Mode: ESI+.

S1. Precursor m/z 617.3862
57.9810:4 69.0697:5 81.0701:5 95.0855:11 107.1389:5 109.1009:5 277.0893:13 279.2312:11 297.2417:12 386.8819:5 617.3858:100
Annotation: Best ion formula, uncertain: C30H58NaO11+. Another ion of the same compound would help confirm this. Estimated probability 0.74. RT = 7.4 min.
Peak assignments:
69.0697 C5H9+
81.0701 C6H9+
95.0855 C7H11+
109.1009 C8H13+
277.0893 C9H18NaO8+
279.2312 C18H31O2+
297.2417 C18H33O3+
617.3858 C30H58NaO11+ precursor

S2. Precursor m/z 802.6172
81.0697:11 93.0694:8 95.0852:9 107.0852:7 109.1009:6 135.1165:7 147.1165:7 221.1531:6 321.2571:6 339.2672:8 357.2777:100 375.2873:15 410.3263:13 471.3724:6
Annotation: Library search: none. Formula: undetermined. Low-mass fragments fit 147.1165 C11H15+, 135.1165 C10H15+, 109.1009 C8H13+, 107.0852 C8H11+, 95.0852 C7H11+, 93.0694 C7H9+, 81.0697 C6H9+. RT = 7.4 min

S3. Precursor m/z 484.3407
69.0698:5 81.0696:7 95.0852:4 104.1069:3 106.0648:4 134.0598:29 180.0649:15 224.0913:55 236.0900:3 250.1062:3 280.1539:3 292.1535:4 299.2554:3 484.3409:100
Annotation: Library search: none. Candidate ion formulas, none certain: C30H46NO4+ (89% of fragment height). Assuming C30H46NO4+: peaks explained: 292.1535 C16H22NO4+, 280.1539 C15H22NO4+, 250.1062 C13H16NO4+, 224.0913 C11H14NO4+, 180.0649 C9H10NO3+, 134.0598 C8H8NO+, 106.0648 C7H8N+, 104.1069 C5H14NO+, 95.0852 C7H11+, 81.0696 C6H9+, 69.0698 C5H9+. RT = 7.4 min

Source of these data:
Source: Mus musculus
Instrument: Q Exactive
Material: feces
Extract: 70% methanol
Genotype: heterozygous Baat knockout
Data set: BAAT knockout mouse metabolome
